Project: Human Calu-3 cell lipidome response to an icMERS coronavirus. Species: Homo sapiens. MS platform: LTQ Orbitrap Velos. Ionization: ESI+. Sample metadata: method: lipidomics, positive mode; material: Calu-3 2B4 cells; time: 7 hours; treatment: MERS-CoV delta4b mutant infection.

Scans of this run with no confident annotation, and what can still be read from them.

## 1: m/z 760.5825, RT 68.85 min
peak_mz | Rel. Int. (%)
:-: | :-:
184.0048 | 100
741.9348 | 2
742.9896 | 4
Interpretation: The ion is C42H83NO8P+. A better scan would help confirm this.

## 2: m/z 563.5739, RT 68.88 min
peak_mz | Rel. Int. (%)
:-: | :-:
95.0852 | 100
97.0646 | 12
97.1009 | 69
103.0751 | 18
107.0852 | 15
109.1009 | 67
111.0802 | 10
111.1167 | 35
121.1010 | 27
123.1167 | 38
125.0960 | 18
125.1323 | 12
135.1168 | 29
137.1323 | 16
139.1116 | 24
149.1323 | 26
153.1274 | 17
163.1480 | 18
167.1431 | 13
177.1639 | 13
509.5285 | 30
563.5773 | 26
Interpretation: Best ion formula, uncertain: C38H75O2+. A better scan would help confirm this.
Peak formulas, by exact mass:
  95.0852 = C7H11+
  97.0646 = C6H9O+
  97.1009 = C7H13+
  103.0751 = C5H11O2+
  107.0852 = C8H11+
  109.1009 = C8H13+
  111.0802 = C7H11O+
  111.1167 = C8H15+
  121.1010 = C9H13+
  123.1167 = C9H15+
  125.0960 = C8H13O+
  125.1323 = C9H17+
  135.1168 = C10H15+
  137.1323 = C10H17+
  139.1116 = C9H15O+
  149.1323 = C11H17+
  153.1274 = C10H17O+
  163.1480 = C12H19+
  167.1431 = C11H19O+
  177.1639 = C13H21+
  509.5285 = C34H69O2+ (loss of C4H6)
  563.5773 = C38H75O2+ (precursor)

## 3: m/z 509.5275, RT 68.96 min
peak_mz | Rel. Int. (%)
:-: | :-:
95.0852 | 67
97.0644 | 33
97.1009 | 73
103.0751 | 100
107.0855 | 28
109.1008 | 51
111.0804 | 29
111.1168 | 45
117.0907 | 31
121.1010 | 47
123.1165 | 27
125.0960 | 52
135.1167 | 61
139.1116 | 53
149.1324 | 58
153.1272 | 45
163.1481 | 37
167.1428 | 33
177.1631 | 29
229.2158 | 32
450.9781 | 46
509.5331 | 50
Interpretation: Formula candidates: C34H69O2+ (score 0.87, explains 95%). The first would be C34H68O2 as [M+H]+. Assuming C34H69O2+: main product ions: 229.2158 C14H29O2+, 177.1631 C13H21+, 167.1428 C11H19O+, 163.1481 C12H19+, 153.1272 C10H17O+, 149.1324 C11H17+, 139.1116 C9H15O+, 135.1167 C10H15+, 125.0960 C8H13O+, 123.1165 C9H15+, 121.1010 C9H13+, 117.0907 C6H13O2+, 111.1168 C8H15+, 111.0804 C7H11O+, 109.1008 C8H13+, 107.0855 C8H11+, 103.0751 C5H11O2+, 97.1009 C7H13+, 97.0644 C6H9O+, 95.0852 C7H11+.

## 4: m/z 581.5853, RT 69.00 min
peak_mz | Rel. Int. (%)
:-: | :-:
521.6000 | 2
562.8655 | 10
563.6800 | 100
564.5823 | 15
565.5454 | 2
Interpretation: Best ion formula, uncertain: C38H77O3+. Another ion of the same compound would help confirm this.

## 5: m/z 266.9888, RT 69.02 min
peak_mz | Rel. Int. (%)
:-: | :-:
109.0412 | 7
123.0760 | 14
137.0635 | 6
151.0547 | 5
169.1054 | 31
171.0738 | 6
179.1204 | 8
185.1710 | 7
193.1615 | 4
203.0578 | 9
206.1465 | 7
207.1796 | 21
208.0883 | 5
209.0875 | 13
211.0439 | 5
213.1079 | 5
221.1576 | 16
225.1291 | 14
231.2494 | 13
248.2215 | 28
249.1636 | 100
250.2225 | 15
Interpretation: Likely inorganic or metal-containing ion. A better scan would help confirm this.

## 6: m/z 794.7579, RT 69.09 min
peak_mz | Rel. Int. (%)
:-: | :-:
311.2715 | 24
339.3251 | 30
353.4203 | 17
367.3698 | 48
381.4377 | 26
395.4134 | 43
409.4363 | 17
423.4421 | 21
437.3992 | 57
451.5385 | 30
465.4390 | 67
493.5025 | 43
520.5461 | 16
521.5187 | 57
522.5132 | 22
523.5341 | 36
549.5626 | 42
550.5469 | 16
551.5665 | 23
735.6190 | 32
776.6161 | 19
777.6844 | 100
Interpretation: Best ion formula, uncertain: C50H100NO5+.

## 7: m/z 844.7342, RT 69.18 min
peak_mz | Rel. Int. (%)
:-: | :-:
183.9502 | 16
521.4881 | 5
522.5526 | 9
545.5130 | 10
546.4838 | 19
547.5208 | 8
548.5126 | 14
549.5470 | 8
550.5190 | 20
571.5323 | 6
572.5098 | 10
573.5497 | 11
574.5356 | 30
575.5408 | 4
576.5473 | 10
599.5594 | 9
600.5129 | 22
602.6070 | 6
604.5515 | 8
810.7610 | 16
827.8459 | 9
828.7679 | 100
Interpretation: Best ion formula, uncertain: C53H98NO6+. A better scan would help confirm this. Much of the strong signal is not assigned to this ion.

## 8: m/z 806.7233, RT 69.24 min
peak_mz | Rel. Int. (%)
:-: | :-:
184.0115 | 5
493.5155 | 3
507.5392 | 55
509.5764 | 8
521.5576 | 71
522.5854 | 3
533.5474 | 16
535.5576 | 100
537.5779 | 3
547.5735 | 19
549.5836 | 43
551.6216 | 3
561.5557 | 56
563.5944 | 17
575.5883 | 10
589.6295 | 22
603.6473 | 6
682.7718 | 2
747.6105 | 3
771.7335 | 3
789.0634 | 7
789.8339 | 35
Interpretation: The ion is C50H96NO6+. A better scan would help confirm this.

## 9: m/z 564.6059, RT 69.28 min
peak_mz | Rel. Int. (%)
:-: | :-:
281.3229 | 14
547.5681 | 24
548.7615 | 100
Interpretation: Best ion formula, uncertain: C38H78NO+. A better scan would help confirm this.

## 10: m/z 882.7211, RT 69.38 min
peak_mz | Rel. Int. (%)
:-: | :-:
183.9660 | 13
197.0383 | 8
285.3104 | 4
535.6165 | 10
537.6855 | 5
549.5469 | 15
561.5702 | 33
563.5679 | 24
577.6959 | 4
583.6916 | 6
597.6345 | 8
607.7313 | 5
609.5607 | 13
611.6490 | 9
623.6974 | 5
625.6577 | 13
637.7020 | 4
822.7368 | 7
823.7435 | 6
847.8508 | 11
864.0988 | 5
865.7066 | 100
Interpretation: Best ion formula, uncertain: C52H99NO7P+. What was isolated is the M+2 isotope of that ion.

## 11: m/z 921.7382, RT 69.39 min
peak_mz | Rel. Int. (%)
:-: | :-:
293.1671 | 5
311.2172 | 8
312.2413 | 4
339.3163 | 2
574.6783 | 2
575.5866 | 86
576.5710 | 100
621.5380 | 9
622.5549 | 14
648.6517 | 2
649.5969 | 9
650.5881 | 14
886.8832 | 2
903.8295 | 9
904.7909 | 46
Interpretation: Best ion formula, uncertain: C54H102N2O7P+. Another ion of the same compound would help confirm this.
Peak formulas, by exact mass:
  575.5866 = C38H75N2O+
  576.5710 = C38H74NO2+
  650.5881 = C44H76NO2+

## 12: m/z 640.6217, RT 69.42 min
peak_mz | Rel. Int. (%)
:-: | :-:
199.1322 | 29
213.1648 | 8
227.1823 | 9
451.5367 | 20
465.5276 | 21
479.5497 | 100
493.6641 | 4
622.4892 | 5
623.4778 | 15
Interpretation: Best ion formula, uncertain: C40H82NO4+. A better scan would help confirm this. Much of the strong signal is not assigned to this ion.

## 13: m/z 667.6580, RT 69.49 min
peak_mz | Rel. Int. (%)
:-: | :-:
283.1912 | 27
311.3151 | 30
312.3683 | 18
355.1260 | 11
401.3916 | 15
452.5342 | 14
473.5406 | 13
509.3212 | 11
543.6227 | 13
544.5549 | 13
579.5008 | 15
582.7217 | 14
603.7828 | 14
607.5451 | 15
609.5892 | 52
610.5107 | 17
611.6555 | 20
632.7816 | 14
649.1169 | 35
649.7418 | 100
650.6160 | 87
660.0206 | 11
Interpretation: Best ion formula, uncertain: C43H87O4+. A better scan would help confirm this.

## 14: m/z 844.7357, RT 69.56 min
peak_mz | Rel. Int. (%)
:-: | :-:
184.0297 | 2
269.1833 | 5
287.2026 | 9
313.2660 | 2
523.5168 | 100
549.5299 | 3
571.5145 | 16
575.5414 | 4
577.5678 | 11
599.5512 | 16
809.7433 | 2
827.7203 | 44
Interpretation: The ion is C53H98NO6+. A better scan would help confirm this.

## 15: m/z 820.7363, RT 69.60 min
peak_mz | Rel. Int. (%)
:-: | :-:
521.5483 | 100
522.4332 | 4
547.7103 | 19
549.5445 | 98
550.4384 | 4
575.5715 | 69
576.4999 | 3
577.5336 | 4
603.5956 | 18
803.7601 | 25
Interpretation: The ion is C51H98NO6+. A better scan would help confirm this.

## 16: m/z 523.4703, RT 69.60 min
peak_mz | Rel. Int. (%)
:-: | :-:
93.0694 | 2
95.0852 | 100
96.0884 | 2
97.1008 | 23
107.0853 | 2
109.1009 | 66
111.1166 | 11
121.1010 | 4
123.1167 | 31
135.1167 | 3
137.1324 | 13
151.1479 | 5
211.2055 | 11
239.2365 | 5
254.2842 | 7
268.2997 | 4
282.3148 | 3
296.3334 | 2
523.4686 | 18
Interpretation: Best ion formula, uncertain: C33H63O4+.
Peak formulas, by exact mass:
  95.0852 = C7H11+
  97.1008 = C7H13+
  109.1009 = C8H13+
  111.1166 = C8H15+
  121.1010 = C9H13+
  123.1167 = C9H15+
  137.1324 = C10H17+
  151.1479 = C11H19+
  211.2055 = C14H27O+
  239.2365 = C16H31O+
  523.4686 = C33H63O4+ (precursor)

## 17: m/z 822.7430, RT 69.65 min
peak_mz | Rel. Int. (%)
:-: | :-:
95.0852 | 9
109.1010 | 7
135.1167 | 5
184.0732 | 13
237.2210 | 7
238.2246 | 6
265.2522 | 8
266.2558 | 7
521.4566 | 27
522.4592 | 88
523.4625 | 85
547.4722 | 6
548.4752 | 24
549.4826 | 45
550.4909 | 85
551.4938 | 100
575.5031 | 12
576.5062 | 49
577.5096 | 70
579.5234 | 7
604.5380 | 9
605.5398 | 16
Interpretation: Best ion formula, uncertain: C51H98NO6+. What was isolated is the M+2 isotope of that ion.

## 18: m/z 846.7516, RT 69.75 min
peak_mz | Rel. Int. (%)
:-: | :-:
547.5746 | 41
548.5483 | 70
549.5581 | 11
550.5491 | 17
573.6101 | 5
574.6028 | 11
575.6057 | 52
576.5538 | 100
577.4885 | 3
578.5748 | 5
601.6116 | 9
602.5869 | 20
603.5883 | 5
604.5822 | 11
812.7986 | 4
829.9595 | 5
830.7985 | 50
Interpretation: Best ion formula, uncertain: C53H100NO6+. A better scan would help confirm this.

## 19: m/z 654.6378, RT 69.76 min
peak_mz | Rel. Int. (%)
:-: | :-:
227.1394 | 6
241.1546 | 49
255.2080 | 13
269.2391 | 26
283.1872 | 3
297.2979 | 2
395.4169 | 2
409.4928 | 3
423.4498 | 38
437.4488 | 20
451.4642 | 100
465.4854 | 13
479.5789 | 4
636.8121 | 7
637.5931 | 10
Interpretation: The ion is C41H84NO4+. A better scan would help confirm this. Much of the strong signal is not assigned to this ion.

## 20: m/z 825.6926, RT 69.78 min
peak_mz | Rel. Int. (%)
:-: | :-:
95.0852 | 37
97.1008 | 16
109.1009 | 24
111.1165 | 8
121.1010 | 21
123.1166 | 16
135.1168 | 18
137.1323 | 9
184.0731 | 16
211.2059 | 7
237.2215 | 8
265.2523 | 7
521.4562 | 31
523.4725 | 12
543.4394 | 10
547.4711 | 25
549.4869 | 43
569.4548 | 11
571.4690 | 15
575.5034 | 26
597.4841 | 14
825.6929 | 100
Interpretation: Small ions: 137.1323 C10H17+, 135.1168 C10H15+, 123.1166 C9H15+, 121.1010 C9H13+, 111.1165 C8H15+, 109.1009 C8H13+, 97.1008 C7H13+, 95.0852 C7H11+.

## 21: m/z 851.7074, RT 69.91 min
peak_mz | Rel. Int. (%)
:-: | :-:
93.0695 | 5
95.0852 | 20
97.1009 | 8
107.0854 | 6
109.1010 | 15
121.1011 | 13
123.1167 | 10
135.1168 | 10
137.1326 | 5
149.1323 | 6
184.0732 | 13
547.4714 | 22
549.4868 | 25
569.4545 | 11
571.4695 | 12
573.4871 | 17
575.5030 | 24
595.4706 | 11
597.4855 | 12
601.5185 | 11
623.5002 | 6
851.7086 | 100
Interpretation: Small ions: 149.1323 C11H17+, 137.1326 C10H17+, 135.1168 C10H15+, 123.1167 C9H15+, 121.1011 C9H13+, 109.1010 C8H13+, 107.0854 C8H11+, 97.1009 C7H13+, 95.0852 C7H11+, 93.0695 C7H9+.

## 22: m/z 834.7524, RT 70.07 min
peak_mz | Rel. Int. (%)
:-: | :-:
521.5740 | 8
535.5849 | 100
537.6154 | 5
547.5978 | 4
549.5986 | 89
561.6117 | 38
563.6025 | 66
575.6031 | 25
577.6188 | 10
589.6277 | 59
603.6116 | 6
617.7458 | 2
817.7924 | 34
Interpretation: Best ion formula, uncertain: C52H100NO6+. A better scan would help confirm this.
